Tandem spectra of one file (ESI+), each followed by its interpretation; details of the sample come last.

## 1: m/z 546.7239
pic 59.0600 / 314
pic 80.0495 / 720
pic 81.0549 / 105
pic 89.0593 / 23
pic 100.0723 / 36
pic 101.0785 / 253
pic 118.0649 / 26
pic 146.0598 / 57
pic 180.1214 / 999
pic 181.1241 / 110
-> Fragments with one fitting formula: 146.0598 C9H8NO+, 80.0495 C5H6N+, 59.0600 C2H7N2+. No confident formula. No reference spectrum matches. Observed at 512 s.

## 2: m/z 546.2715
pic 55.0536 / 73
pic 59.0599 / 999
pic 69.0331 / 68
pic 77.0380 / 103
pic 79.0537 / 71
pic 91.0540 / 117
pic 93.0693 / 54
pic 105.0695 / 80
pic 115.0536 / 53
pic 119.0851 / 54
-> Fragments with one fitting formula: 105.0695 C8H9+, 91.0540 C7H7+, 69.0331 C4H5O+. No confident formula. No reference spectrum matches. Observed at 507 s.

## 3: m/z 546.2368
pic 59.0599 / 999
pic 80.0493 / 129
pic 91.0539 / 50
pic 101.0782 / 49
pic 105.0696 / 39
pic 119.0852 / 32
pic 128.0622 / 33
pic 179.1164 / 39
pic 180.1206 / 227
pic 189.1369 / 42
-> Fragments with one fitting formula: 91.0539 C7H7+, 80.0493 C5H6N+. No confident formula. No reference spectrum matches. Observed at 526 s.

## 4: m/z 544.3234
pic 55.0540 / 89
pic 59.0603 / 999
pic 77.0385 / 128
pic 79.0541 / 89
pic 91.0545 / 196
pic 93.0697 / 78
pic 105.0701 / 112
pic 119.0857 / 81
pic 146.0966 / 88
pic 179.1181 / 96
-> Fragments with one fitting formula: 119.0857 C9H11+, 105.0701 C8H9+, 93.0697 C7H9+, 91.0545 C7H7+, 79.0541 C6H7+, 77.0385 C6H5+, 59.0603 C2H7N2+, 55.0540 C4H7+. No confident formula. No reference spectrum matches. Observed at 596 s.

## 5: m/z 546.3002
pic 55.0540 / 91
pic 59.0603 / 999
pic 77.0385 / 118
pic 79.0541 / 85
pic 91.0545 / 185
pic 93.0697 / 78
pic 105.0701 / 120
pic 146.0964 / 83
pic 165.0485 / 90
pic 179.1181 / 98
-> Fragments with one fitting formula: 105.0701 C8H9+, 93.0697 C7H9+, 91.0545 C7H7+, 79.0541 C6H7+, 77.0385 C6H5+, 59.0603 C2H7N2+, 55.0540 C4H7+. No confident formula. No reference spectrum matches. Observed at 603 s.

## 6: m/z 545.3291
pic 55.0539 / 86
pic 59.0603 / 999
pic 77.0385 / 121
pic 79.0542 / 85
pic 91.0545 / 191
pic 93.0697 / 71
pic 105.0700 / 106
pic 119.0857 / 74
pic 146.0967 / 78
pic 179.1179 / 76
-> Tentative composition C26H50NaO10+. The call may need more than this one scan. Much of the strong signal is not assigned to this ion. Observed at 594 s.

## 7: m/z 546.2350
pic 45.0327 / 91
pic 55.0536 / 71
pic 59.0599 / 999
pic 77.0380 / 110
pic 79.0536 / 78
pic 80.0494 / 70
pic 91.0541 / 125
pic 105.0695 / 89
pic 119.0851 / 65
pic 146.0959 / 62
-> Fragments with one fitting formula: 119.0851 C9H11+, 105.0695 C8H9+, 91.0541 C7H7+, 80.0494 C5H6N+. No confident formula. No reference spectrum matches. Observed at 534 s.

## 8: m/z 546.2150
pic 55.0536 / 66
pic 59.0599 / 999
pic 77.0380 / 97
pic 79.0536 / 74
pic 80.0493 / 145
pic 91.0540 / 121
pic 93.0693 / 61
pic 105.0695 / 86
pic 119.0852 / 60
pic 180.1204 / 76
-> Fragments with one fitting formula: 119.0852 C9H11+, 91.0540 C7H7+, 80.0493 C5H6N+. No confident formula. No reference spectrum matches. Observed at 527 s.

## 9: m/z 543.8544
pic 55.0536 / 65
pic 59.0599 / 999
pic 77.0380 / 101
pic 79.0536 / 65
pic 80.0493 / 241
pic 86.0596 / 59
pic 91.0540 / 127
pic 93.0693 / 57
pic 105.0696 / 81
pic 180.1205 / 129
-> Fragments with one fitting formula: 105.0696 C8H9+, 91.0540 C7H7+, 80.0493 C5H6N+. No confident formula. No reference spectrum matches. Observed at 524 s.

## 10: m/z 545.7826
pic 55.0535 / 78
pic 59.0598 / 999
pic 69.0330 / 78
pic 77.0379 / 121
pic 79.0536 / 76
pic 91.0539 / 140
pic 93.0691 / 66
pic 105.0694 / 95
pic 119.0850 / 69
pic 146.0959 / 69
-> Fragments with one fitting formula: 91.0539 C7H7+. No confident formula. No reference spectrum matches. Observed at 559 s.

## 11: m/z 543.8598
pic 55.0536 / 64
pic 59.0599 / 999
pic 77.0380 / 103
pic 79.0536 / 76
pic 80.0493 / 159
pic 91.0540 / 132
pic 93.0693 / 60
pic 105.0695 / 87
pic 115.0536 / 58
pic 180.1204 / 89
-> Fragments with one fitting formula: 105.0695 C8H9+, 91.0540 C7H7+, 80.0493 C5H6N+. No confident formula. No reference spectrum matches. Observed at 527 s.

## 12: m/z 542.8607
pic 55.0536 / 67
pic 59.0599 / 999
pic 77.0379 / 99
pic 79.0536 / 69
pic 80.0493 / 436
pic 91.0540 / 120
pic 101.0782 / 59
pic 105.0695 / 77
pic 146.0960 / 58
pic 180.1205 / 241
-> Fragments with one fitting formula: 105.0695 C8H9+, 91.0540 C7H7+, 80.0493 C5H6N+. No confident formula. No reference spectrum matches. Observed at 522 s.

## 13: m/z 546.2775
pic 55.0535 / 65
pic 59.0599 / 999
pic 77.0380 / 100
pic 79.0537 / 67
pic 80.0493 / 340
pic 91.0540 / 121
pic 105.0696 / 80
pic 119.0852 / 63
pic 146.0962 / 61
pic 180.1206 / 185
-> Fragments with one fitting formula: 119.0852 C9H11+, 105.0696 C8H9+, 91.0540 C7H7+, 80.0493 C5H6N+. No confident formula. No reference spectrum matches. Observed at 523 s.

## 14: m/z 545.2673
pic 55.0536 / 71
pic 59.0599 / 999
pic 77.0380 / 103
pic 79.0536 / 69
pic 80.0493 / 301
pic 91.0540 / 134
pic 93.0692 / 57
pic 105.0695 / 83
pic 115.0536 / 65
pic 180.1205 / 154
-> Fragments with one fitting formula: 105.0695 C8H9+, 91.0540 C7H7+, 80.0493 C5H6N+. No confident formula. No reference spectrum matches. Observed at 510 s.

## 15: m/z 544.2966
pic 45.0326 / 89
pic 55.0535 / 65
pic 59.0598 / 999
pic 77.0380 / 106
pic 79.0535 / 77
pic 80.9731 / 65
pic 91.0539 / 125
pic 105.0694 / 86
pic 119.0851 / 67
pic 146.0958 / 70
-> Fragments with one fitting formula: 91.0539 C7H7+. No confident formula. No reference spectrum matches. Observed at 554 s.

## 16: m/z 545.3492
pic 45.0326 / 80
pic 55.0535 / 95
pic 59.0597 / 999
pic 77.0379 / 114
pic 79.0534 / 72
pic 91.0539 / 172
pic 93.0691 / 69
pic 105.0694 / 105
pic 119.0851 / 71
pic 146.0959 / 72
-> Fragments with one fitting formula: 91.0539 C7H7+. No confident formula. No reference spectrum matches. Observed at 571 s.

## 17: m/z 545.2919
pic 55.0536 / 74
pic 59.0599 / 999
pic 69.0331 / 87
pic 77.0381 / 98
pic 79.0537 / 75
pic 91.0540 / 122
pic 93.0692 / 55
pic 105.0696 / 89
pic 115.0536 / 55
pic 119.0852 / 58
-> Fragments with one fitting formula: 119.0852 C9H11+, 105.0696 C8H9+, 91.0540 C7H7+, 69.0331 C4H5O+. No confident formula. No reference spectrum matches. Observed at 507 s.

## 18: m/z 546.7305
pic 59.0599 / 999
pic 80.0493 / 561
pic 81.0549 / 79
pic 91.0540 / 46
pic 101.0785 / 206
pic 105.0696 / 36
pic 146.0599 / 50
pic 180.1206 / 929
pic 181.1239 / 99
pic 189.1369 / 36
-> Fragments with one fitting formula: 146.0599 C9H8NO+, 80.0493 C5H6N+. No confident formula. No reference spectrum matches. Observed at 520 s.

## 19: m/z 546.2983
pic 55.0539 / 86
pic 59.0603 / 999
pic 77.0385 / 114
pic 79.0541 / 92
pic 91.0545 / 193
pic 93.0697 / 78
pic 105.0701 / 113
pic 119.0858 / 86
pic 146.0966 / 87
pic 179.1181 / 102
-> Fragments with one fitting formula: 119.0858 C9H11+, 105.0701 C8H9+, 93.0697 C7H9+, 91.0545 C7H7+, 79.0541 C6H7+, 77.0385 C6H5+, 59.0603 C2H7N2+, 55.0539 C4H7+. No confident formula. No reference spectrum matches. Observed at 602 s.

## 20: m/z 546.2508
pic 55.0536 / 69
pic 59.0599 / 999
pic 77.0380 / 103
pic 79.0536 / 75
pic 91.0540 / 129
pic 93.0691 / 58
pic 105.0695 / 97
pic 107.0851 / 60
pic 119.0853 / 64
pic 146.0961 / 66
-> Fragments with one fitting formula: 119.0853 C9H11+, 105.0695 C8H9+, 91.0540 C7H7+. No confident formula. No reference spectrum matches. Observed at 538 s.

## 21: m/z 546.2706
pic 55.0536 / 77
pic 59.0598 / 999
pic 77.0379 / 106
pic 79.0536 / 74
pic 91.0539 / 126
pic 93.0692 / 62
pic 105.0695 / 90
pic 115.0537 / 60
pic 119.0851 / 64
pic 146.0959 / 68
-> Fragments with one fitting formula: 105.0695 C8H9+, 91.0539 C7H7+. No confident formula. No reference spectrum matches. Observed at 547 s.

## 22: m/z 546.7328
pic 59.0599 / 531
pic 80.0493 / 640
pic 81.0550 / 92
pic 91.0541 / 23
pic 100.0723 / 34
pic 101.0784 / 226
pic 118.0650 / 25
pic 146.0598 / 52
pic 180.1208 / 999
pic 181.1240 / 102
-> Fragments with one fitting formula: 146.0598 C9H8NO+, 80.0493 C5H6N+. No confident formula. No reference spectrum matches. Observed at 512 s.

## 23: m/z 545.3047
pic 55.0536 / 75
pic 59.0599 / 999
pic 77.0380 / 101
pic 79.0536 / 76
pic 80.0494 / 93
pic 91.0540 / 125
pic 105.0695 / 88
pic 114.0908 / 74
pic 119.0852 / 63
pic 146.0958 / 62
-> Fragments with one fitting formula: 119.0852 C9H11+, 105.0695 C8H9+, 91.0540 C7H7+, 80.0494 C5H6N+. No confident formula. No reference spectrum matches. Observed at 530 s.

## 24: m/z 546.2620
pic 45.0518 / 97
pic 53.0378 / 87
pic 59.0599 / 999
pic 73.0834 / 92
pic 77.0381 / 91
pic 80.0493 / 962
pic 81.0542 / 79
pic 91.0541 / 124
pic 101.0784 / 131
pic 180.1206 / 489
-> Fragments with one fitting formula: 91.0541 C7H7+, 80.0493 C5H6N+. No confident formula. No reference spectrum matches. Observed at 520 s.

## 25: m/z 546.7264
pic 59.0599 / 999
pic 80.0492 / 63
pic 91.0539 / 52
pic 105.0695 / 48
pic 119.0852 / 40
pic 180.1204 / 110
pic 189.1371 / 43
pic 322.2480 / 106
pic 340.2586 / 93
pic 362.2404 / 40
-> Fragments with one fitting formula: 91.0539 C7H7+, 80.0492 C5H6N+. No confident formula. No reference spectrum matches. Observed at 531 s.

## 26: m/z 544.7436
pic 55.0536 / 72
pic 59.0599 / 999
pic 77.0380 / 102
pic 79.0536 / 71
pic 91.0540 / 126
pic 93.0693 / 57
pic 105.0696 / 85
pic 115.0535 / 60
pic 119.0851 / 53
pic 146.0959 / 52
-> Fragments with one fitting formula: 105.0696 C8H9+, 91.0540 C7H7+. No confident formula. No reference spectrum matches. Observed at 504 s.

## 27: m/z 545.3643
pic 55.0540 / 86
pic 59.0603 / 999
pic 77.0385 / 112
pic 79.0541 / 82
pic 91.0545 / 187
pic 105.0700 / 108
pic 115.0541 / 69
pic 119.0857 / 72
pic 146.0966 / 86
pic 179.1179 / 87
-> Fragments with one fitting formula: 119.0857 C9H11+, 115.0541 C9H7+, 105.0700 C8H9+, 91.0545 C7H7+, 79.0541 C6H7+, 77.0385 C6H5+, 59.0603 C2H7N2+, 55.0540 C4H7+. No confident formula. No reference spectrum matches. Observed at 600 s.

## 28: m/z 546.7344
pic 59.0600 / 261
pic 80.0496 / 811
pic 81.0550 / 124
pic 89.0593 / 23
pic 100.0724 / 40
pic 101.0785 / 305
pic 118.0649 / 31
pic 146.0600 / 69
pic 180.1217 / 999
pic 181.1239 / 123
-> Fragments with one fitting formula: 80.0496 C5H6N+, 59.0600 C2H7N2+. No confident formula. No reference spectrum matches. Observed at 513 s.

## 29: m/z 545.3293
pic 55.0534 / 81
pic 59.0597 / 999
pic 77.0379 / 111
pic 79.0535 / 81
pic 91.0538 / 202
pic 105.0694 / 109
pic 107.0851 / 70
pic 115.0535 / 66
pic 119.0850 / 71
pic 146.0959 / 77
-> Tentative composition C26H50NaO10+. The call may need more than this one scan. Much of the strong signal is not assigned to this ion. Observed at 580 s.

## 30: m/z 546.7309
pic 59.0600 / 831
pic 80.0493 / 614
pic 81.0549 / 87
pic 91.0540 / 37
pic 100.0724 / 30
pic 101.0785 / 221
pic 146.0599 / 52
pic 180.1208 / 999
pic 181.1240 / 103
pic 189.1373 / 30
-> Fragments with one fitting formula: 146.0599 C9H8NO+, 80.0493 C5H6N+, 59.0600 C2H7N2+. No confident formula. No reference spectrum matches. Observed at 519 s.

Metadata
Study organism: Water
Study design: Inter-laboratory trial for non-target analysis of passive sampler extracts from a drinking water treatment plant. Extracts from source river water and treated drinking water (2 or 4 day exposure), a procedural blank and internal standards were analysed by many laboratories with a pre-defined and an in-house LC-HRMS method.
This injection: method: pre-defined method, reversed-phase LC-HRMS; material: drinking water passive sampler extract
